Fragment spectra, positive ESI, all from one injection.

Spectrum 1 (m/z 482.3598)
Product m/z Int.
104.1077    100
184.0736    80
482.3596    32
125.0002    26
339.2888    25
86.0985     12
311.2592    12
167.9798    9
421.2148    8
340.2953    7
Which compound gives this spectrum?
Likely the lipid LPC O-16:0 (C24H52NO6P, [M+H]+). Estimated probability 0.74. tR 6.7 min.
Peak assignments: 104.1077 C5H14NO+; 125.0002 C2H6O4P+; 184.0736 C5H15NO4P+; 482.3596 C24H53NO6P+ precursor

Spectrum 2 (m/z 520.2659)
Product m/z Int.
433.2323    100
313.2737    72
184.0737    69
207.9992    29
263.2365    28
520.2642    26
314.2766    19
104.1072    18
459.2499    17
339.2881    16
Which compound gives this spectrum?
The ion is C22H44NNaO9P+. Likely class: Glycerophospholipids. Estimated probability 1.00. tR 6.7 min.
Peak assignments: 104.1072 C5H14NO+; 207.9992 C3H8NNaO6P+; 313.2737 C19H37O3+; 339.2881 C19H40NaO3+; 459.2499 C21H41NaO7P+ (loss of CH3NO2); 520.2642 C22H44NNaO9P+ precursor

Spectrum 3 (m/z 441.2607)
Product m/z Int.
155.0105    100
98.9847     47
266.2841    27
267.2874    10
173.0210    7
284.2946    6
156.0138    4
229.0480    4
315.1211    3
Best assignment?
Tentatively the lipid LPG O-14:1 (C20H41O8P, [M+H]+). Estimated probability 0.55. tR 6.7 min.
Peak assignments: 98.9847 H4O4P+; 155.0105 C3H8O5P+; 173.0210 C3H10O6P+; 229.0480 C6H14O7P+

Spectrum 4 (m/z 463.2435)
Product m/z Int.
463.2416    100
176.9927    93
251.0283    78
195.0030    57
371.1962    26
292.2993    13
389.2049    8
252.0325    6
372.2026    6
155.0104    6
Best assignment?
Tentatively the lipid LPG O-14:1 (C20H41O8P, [M+Na]+). Estimated probability 0.61. tR 6.8 min.
Peak assignments: 176.9927 C3H7NaO5P+; 195.0030 C3H9NaO6P+; 371.1962 C17H33NaO5P+ (loss of C3H8O3); 463.2416 C20H41NaO8P+ precursor

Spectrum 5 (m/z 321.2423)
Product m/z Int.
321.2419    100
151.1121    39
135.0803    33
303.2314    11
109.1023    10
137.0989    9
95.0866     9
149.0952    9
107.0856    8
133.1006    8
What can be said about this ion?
[M+H]+ of C20H32O3; a weak lead is 11-(3,4-dimethyl-5-propylfuran-2-yl)undec-10-enoic acid, CCCc1oc(C=CCCCCCCCCC(=O)O)c(C)c1C or something close to it. This scan alone may not settle the call. Estimated probability 0.55. tR 6.8 min.
Possible structures for C20H32O3 [M+H]+ (probability): 11-(3,4-dimethyl-5-propylfuran-2-yl)undec-10-enoic acid, CCCc1oc(C=CCCCCCCCCC(=O)O)c(C)c1C 55%; none of these 45%
Peak assignments: 95.0866 C7H11+; 107.0856 C8H11+; 109.1023 C8H13+; 133.1006 C10H13+; 135.0803 C9H11O+; 151.1121 C10H15O+; 321.2419 C20H33O3+ precursor

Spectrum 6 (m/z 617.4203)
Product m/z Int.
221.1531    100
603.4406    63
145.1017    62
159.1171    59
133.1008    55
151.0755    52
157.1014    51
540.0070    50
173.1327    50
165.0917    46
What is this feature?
Tentative composition C40H57O5+. Another ion of the same compound would help confirm this. Estimated probability 0.90. tR 6.9 min.
Peak assignments: 133.1008 C10H13+; 145.1017 C11H13+; 151.0755 C9H11O2+; 157.1014 C12H13+; 159.1171 C12H15+; 165.0917 C10H13O2+; 173.1327 C13H17+

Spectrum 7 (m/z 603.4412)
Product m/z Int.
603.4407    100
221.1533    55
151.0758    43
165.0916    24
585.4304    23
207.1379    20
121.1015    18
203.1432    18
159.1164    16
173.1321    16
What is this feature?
Tentative composition C40H59O4+. Estimated probability 0.89. tR 6.9 min.
Peak assignments: 121.1015 C9H13+; 151.0758 C9H11O2+; 159.1164 C12H15+; 165.0916 C10H13O2+; 173.1321 C13H17+; 203.1432 C14H19O+; 207.1379 C13H19O2+; 221.1533 C14H21O2+; 585.4304 C40H57O3+ (loss of H2O); 603.4407 C40H59O4+ precursor

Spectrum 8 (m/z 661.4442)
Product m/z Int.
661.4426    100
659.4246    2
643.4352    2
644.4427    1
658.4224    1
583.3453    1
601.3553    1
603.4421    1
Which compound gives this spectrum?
Likely formula C40H62O6 ([M+Na]+, ion C40H62NaO6+). tR 6.9 min.

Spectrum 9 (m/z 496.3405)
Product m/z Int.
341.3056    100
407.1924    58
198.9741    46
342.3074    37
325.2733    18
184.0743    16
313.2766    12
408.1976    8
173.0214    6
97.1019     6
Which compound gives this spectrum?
Tentative composition C24H51NO7P+. tR 7.1 min.

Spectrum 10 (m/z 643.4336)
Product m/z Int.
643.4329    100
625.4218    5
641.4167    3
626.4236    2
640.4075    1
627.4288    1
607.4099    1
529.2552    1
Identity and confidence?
Likely formula C40H60O5 ([M+Na]+, ion C40H60NaO5+). tR 7.2 min.

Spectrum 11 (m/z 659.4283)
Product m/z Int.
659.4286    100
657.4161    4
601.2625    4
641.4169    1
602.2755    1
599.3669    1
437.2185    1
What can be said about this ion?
Tentative composition C40H60NaO6+. This scan alone may not settle the call. tR 7.3 min.

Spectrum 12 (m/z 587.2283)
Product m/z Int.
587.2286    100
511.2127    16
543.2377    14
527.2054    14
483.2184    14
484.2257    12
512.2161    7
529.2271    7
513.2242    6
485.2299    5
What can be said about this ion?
No confident match or formula. tR 7.6 min.

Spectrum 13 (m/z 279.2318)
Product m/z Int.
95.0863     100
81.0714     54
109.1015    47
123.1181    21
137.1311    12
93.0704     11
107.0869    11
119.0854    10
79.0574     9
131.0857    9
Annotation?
Small ions: 119.0854 C9H11+, 109.1015 C8H13+, 95.0863 C7H11+, 93.0704 C7H9+. tR 7.7 min.

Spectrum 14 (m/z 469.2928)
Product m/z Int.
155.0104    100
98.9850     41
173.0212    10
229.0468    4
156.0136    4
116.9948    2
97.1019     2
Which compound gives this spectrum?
Tentatively the lipid LPG O-16:1 (C22H45O8P, [M+H]+). Estimated probability 0.69. tR 7.7 min.
Peak assignments: 98.9850 H4O4P+; 155.0104 C3H8O5P+; 173.0212 C3H10O6P+; 229.0468 C6H14O7P+

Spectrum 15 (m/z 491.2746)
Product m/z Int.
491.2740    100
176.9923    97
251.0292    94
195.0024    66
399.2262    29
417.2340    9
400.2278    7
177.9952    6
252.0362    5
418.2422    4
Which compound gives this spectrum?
Tentatively the lipid LPG O-16:1 (C22H45O8P, [M+Na]+). Estimated probability 0.70. tR 7.7 min.
Peak assignments: 176.9923 C3H7NaO5P+; 251.0292 C6H13NaO7P+; 491.2740 C22H45NaO8P+ precursor

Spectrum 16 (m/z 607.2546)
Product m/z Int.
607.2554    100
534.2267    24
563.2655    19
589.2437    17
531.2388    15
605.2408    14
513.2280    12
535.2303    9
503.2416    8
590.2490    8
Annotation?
The ion is C35H35N4O6+. This scan alone may not settle the call. tR 7.8 min.

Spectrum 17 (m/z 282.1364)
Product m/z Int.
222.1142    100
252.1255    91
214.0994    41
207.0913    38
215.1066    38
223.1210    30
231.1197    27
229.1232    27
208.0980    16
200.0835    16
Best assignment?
Precursor loses CH2O to 252.1255. tR 8.0 min.

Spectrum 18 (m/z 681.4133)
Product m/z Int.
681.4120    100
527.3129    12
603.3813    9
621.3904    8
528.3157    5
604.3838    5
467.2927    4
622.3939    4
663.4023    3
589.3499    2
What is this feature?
Likely Fucoxanthin, CC(=O)OC1CC(C)(C)C(=C=CC(C)=CC=CC(C)=CC=CC=C(C)C=CC=C(C)C(=O)CC23OC2(C)CC(O)CC3(C)C)C(C)(O)C1 (C42H58O6, [M+Na]+). Likely class: Prenol lipids. Estimated probability 0.81. tR 8.4 min.
Possible structures for C42H58O6 [M+Na]+ (probability): Fucoxanthin, CC(=O)OC1CC(C)(C)C(=C=CC(C)=CC=CC(C)=CC=CC=C(C)C=CC=C(C)C(=O)CC23OC2(C)CC(O)CC3(C)C)C(C)(O)C1 81%; CC(=O)OC1CC(C)(C)C2(C=CC(C)=CC=CC(C)=CC=CC=C(C)C=CC=C(C)C(=O)CC34OC3(C)CC(O)CC4(C)C)OC2(C)C1 3%; none of these 16%
Peak assignments: 467.2927 C31H40NaO2+; 527.3129 C33H44NaO4+; 589.3499 C35H50NaO6+ (loss of C7H8); 603.3813 C40H52NaO3+ (loss of C2H6O3); 663.4023 C42H56NaO5+ (loss of H2O); 681.4120 C42H58NaO6+ precursor

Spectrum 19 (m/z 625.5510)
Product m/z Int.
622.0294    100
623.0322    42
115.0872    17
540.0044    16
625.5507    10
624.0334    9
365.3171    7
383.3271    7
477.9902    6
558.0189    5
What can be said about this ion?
The ion is C37H73N2O5+. Some main peaks are unassigned, so the spectrum may be mixed. tR 8.5 min.

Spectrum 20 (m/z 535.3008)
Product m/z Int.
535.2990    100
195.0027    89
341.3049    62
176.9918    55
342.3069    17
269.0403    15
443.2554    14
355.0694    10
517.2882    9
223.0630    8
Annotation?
Likely the lipid LPG 18:0 (C24H49O9P, [M+Na]+). Estimated probability 0.87. tR 8.6 min.
Peak assignments: 176.9918 C3H7NaO5P+; 195.0027 C3H9NaO6P+; 269.0403 C6H15NaO8P+; 341.3049 C21H41O3+; 535.2990 C24H49NaO9P+ precursor

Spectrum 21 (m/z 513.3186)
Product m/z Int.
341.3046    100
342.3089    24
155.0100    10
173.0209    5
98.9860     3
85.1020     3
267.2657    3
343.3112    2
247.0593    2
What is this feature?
The ion is C24H50O9P+. This scan alone may not settle the call. tR 8.6 min.

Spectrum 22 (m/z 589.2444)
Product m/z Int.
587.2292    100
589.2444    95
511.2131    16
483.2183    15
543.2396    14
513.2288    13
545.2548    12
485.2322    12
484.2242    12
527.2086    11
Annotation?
Tentative composition C35H33N4O5+. tR 8.7 min.

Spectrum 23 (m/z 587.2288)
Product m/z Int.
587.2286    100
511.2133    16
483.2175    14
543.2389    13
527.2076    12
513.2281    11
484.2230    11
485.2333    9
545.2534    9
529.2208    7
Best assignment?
Precursor loses CO2 to 543.2389, C2H4O2 to 527.2076, C2H2O3 to 513.2281. tR 8.7 min.

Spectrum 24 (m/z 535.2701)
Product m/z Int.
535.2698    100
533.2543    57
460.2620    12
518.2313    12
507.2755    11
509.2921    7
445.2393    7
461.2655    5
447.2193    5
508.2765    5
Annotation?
Precursor loses CO to 507.2755. Formula candidates: C27H44NaO7S+ (70% of fragment height). tR 8.7 min.

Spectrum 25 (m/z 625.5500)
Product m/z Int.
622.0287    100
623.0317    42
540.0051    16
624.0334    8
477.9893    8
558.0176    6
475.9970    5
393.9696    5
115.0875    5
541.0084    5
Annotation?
The ion is C37H73N2O5+. Some main peaks are unassigned, so the spectrum may be mixed. tR 8.9 min.

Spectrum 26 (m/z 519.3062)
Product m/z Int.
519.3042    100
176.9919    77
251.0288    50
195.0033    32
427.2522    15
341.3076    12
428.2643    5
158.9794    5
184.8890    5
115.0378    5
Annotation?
Tentatively the lipid LPG O-18:1 (C24H49O8P, [M+Na]+). Estimated probability 0.52. tR 9.0 min.
Peak assignments: 115.0378 C3H8NaO3+; 176.9919 C3H7NaO5P+; 195.0033 C3H9NaO6P+; 251.0288 C6H13NaO7P+; 519.3042 C24H49NaO8P+ precursor

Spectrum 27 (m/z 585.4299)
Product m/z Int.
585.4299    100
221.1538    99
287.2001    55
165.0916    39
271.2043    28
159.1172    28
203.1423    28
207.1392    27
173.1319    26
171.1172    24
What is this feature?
Likely formula C40H56O3 ([M+H]+, ion C40H57O3+). tR 9.1 min.

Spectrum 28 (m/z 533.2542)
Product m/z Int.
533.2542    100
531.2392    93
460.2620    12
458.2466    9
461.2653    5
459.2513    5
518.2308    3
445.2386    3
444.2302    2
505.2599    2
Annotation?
Formula candidates: C33H33N4O3+ (82% of fragment height). tR 9.1 min.

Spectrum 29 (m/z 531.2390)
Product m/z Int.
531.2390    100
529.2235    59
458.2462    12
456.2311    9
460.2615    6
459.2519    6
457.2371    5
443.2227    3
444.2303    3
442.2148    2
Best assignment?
Tentative composition C33H31N4O3+. tR 9.2 min.

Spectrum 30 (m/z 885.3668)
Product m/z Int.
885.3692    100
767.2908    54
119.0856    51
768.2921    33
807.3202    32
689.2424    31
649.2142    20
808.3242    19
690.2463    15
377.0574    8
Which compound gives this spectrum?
[M+H]+ of C53H58O8P2; best candidate, uncertain: CC(C)(c1ccccc1)c1ccc(OP2(=O)OCC3(CO2)COP(=O)(Oc2ccc(C(C)(C)c4ccccc4)cc2C(C)(C)c2ccccc2)OC3)c(C(C)(C)c2ccccc2)c1. Estimated probability 0.55. tR 9.4 min.
Possible structures for C53H58O8P2 [M+H]+ (probability): CC(C)(c1ccccc1)c1ccc(OP2(=O)OCC3(CO2)COP(=O)(Oc2ccc(C(C)(C)c4ccccc4)cc2C(C)(C)c2ccccc2)OC3)c(C(C)(C)c2ccccc2)c1 55%; none of these 45%
Peak assignments: 119.0856 C9H11+; 377.0574 C21H14O5P+; 689.2424 C38H43O8P2+; 767.2908 C44H49O8P2+; 768.2921 C51H46O3P2+•; 885.3692 C53H59O8P2+ precursor

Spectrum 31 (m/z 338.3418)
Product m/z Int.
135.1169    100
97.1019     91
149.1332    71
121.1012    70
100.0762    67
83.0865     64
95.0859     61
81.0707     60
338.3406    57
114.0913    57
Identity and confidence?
Tentatively the lipid FA 22:1 amide (C22H43NO, [M+H]+). Estimated probability 0.51. tR 9.5 min.
Peak assignments: 81.0707 C6H9+; 83.0865 C6H11+; 95.0859 C7H11+; 97.1019 C7H13+; 100.0762 C5H10NO+; 114.0913 C6H12NO+; 121.1012 C9H13+; 135.1169 C10H15+; 149.1332 C11H17+; 338.3406 C22H44NO+ precursor

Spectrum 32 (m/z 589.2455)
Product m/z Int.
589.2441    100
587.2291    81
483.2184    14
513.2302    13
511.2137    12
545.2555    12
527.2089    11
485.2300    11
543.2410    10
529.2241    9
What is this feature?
Tentative composition C35H33N4O5+. tR 9.7 min.

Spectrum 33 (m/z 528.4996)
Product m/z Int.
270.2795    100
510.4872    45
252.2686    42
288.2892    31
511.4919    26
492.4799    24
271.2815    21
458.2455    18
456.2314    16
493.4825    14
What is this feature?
Tentatively the lipid Cer 32:0;O3 (C32H65NO4, [M+H]+). tR 9.8 min.

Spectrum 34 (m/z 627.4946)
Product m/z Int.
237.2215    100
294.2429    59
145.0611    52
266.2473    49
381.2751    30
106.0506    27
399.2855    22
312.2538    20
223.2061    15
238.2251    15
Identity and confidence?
Likely formula C35H66N2O7 ([M+H]+, ion C35H67N2O7+). Likely class: Carboxylic acids and derivatives. Estimated probability 0.99. tR 10.0 min.
Possible structures for C35H66N2O7 [M+H]+ (probability): NAGlySer 14:0/16:0, CCCCCCCCCCCCCC(=O)OC(CCCCCCCC)CCCCCCC(=O)NCC(=O)NC(CO)C(=O)O 10%; CC(C)CCCCCCCCCCC(=O)OC(CCCCCCCCCCC(C)C)CC(=O)NCC(=O)NC(CO)C(=O)O (in silico) 5%; CCCCCCCCCCCCCCC(=O)OC(CCCCCCC)CCCCCCC(=O)NCC(=O)NC(CO)C(=O)O 4%; CCCCCCCCCCCCCC(=O)OC(CCCCCCCCCCCCC)CC(=O)NCC(=O)NC(CO)C(=O)O (in silico) 4%; none of these 77%
Peak assignments: 106.0506 C3H8NO3+; 145.0611 C5H9N2O3+; 223.2061 C15H27O+; 237.2215 C16H29O+; 294.2429 C18H32NO2+; 312.2538 C18H34NO3+; 381.2751 C21H37N2O4+; 399.2855 C21H39N2O5+

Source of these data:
Sample origin: Kyphosus hawaiiensis
MS platform: maXis
Preparation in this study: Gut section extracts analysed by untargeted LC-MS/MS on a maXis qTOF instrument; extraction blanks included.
Sample: material: hindgut; setting: farmed; treatment: Sargassum diet
Title: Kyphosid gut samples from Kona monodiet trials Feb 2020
